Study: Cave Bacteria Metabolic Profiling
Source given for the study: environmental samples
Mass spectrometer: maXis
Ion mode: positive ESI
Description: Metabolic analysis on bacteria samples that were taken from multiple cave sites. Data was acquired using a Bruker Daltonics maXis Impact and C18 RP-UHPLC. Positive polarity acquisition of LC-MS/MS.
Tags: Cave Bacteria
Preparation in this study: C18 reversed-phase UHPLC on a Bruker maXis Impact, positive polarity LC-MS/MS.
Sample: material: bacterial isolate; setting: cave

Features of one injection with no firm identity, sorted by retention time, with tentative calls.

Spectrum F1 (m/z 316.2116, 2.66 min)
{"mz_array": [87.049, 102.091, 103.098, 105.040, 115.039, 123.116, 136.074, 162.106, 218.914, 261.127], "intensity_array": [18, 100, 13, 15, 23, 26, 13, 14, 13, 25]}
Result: Composition C16H30NO5+; not identified further. This scan alone may not settle the call. Much of the strong signal is not assigned to this ion.

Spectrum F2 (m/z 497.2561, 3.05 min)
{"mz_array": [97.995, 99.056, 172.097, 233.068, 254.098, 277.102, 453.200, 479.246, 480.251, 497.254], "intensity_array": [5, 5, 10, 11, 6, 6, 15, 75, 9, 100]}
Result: Neutral losses: H2O to 479.246. Low-mass fragments fit 99.056 C4H7N2O+. No formula scored well. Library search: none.

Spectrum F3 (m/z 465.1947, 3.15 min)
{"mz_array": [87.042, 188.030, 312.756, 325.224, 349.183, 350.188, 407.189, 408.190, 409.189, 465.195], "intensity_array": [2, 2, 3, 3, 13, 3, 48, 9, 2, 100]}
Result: Ion formula probably C19H30N4NaO8+. Another ion of the same compound would help confirm this.
